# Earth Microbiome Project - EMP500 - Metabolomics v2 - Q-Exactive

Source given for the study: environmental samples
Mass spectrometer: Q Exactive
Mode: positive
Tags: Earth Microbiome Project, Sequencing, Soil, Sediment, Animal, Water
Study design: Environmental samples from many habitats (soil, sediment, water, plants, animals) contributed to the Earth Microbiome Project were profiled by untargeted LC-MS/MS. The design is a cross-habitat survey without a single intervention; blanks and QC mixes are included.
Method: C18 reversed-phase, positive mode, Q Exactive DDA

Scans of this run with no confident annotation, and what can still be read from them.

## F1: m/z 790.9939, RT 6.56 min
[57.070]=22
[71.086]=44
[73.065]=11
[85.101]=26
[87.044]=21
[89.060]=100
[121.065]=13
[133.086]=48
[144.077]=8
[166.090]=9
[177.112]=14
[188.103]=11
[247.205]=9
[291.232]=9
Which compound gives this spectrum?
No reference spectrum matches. No formula scored well. Fragments with one fitting formula: 144.077 C5H10N3O2+, 133.086 C6H13O3+, 121.065 C8H9O+, 89.060 C4H9O2+, 87.044 C4H7O2+, 85.101 C6H13+, 73.065 C4H9O+, 71.086 C5H11+, 57.070 C4H9+. Possible markers: 133.086 (polyethylene glycol unit), 89.060 (polyethylene glycol unit).

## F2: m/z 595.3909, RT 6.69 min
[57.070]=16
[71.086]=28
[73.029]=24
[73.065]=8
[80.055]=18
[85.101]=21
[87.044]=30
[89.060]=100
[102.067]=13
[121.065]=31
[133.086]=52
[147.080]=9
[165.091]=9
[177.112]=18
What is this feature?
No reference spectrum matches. No formula scored well. Fragments with one fitting formula: 133.086 C6H13O3+, 121.065 C8H9O+, 89.060 C4H9O2+, 87.044 C4H7O2+, 85.101 C6H13+, 73.065 C4H9O+, 73.029 C3H5O2+, 71.086 C5H11+, 57.070 C4H9+. Possible markers: 133.086 (polyethylene glycol unit), 89.060 (polyethylene glycol unit).

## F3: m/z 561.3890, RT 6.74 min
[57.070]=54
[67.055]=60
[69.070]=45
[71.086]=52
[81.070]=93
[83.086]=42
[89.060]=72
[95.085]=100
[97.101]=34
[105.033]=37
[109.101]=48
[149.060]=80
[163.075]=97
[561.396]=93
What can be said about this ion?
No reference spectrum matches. No formula scored well. Fragments with one fitting formula: 109.101 C8H13+, 97.101 C7H13+, 95.085 C7H11+, 89.060 C4H9O2+, 83.086 C6H11+, 81.070 C6H9+, 71.086 C5H11+, 69.070 C5H9+, 67.055 C5H7+, 57.070 C4H9+. Possible markers: 89.060 (polyethylene glycol unit).

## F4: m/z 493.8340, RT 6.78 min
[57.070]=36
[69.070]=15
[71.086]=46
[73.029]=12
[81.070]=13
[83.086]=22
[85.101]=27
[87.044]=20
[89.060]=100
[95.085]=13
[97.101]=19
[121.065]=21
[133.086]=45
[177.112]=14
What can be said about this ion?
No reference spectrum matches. No formula scored well. Fragments with one fitting formula: 133.086 C6H13O3+, 121.065 C8H9O+, 97.101 C7H13+, 95.085 C7H11+, 89.060 C4H9O2+, 87.044 C4H7O2+, 85.101 C6H13+, 83.086 C6H11+, 81.070 C6H9+, 73.029 C3H5O2+, 71.086 C5H11+, 69.070 C5H9+, 57.070 C4H9+. Possible markers: 133.086 (polyethylene glycol unit), 89.060 (polyethylene glycol unit).

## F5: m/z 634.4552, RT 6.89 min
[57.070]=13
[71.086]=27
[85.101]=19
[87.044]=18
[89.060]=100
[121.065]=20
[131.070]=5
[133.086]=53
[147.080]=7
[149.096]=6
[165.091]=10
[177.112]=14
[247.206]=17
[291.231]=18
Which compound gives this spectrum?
Tentatively Nonoxynol-9, CCCCCCCCCc1ccc(OCCOCCOCCOCCOCCOCCOCCOCCOCCO)cc1 (C33H60O10, [M+NH4]+). Estimated probability 0.54.
Ranked candidates for C33H60O10 [M+NH4]+: Nonoxynol-9, CCCCCCCCCc1ccc(OCCOCCOCCOCCOCCOCCOCCOCCOCCO)cc1 0.54; CCCCCCC(C)(C)c1ccc(OCCOCCOCCOCCOCCOCCOCCOCCOCCO)cc1 0.08; CCC(C)CC(C)(CC)c1ccc(OCCOCCOCCOCCOCCOCCOCCOCCOCCO)cc1 0.06; CCC(C)CCC(CC)c1ccc(OCCOCCOCCOCCOCCOCCOCCOCCOCCO)cc1 0.06; not listed 0.26
Assigned peaks: m/z 291.231 C19H31O2+; m/z 247.206 C17H27O+; m/z 177.112 C8H17O4+; m/z 165.091 C10H13O2+; m/z 149.096 C10H13O+; m/z 147.080 C10H11O+; m/z 133.086 C6H13O3+; m/z 131.070 C6H11O3+; m/z 121.065 C8H9O+; m/z 89.060 C4H9O2+; m/z 87.044 C4H7O2+; m/z 85.101 C6H13+; m/z 71.086 C5H11+; m/z 57.070 C4H9+

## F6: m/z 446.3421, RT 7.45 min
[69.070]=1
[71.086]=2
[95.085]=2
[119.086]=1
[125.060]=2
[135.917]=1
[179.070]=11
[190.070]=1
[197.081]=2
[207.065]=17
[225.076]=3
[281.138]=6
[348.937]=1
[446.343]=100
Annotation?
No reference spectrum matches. No formula scored well. Fragments with one fitting formula: 125.060 C7H9O2+, 119.086 C9H11+, 95.085 C7H11+, 71.086 C5H11+.

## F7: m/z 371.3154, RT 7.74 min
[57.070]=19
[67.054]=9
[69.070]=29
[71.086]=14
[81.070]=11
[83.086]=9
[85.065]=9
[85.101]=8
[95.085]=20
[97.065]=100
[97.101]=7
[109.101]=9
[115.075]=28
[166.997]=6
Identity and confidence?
Likely formula C22H42O4 ([M+H]+, ion C22H43O4+). Estimated probability 0.86.
Assigned peaks: m/z 115.075 C6H11O2+; m/z 109.101 C8H13+; m/z 97.101 C7H13+; m/z 97.065 C6H9O+; m/z 95.085 C7H11+; m/z 85.101 C6H13+; m/z 85.065 C5H9O+; m/z 83.086 C6H11+; m/z 81.070 C6H9+; m/z 71.086 C5H11+; m/z 69.070 C5H9+; m/z 67.054 C5H7+; m/z 57.070 C4H9+

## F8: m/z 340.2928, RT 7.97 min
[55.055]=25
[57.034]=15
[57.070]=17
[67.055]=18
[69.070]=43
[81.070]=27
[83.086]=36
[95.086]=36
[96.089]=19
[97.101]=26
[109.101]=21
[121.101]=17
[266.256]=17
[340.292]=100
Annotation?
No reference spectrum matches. No formula scored well. Fragments with one fitting formula: 121.101 C9H13+, 109.101 C8H13+, 97.101 C7H13+, 95.086 C7H11+, 83.086 C6H11+, 81.070 C6H9+, 69.070 C5H9+, 67.055 C5H7+, 57.070 C4H9+, 57.034 C3H5O+, 55.055 C4H7+.

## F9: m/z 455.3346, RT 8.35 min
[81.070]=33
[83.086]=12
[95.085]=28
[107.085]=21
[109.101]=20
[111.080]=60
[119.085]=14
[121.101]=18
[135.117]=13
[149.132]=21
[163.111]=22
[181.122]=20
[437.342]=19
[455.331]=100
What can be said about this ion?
Tentative composition C29H44NO3+. What was isolated is the M+1 isotope of that ion. Estimated probability 0.72.

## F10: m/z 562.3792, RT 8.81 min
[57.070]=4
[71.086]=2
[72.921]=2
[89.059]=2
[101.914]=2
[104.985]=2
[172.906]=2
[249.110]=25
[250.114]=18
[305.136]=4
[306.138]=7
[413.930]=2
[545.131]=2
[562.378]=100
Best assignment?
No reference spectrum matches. No formula scored well. Fragments with one fitting formula: 89.059 C4H9O2+, 71.086 C5H11+, 57.070 C4H9+.

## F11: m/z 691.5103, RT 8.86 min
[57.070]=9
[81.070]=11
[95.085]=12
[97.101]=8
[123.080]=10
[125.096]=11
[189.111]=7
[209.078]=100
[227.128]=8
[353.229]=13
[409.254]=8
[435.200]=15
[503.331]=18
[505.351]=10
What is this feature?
Likely formula C39H72O8 ([M+Na]+, ion C39H72NaO8+). This scan alone may not settle the call. Estimated probability 0.87.
Assigned peaks: m/z 505.351 C28H50NaO6+; m/z 353.229 C18H34NaO5+; m/z 227.128 C12H19O4+; m/z 209.078 C9H14NaO4+; m/z 189.111 C9H17O4+; m/z 125.096 C8H13O+; m/z 123.080 C8H11O+; m/z 97.101 C7H13+; m/z 95.085 C7H11+; m/z 81.070 C6H9+; m/z 57.070 C4H9+

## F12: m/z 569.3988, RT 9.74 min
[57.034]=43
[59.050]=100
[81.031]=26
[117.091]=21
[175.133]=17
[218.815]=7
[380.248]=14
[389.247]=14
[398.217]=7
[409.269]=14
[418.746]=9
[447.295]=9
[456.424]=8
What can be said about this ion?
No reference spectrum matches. No formula scored well. Fragments with one fitting formula: 117.091 C6H13O2+, 59.050 C3H7O+, 57.034 C3H5O+.

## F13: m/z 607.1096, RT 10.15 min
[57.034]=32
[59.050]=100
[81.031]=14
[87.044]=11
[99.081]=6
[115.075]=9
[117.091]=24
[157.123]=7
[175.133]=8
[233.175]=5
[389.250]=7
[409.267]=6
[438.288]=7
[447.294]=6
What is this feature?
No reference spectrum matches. No formula scored well. Fragments with one fitting formula: 117.091 C6H13O2+, 115.075 C6H11O2+, 99.081 C6H11O+, 87.044 C4H7O2+, 59.050 C3H7O+, 57.034 C3H5O+.
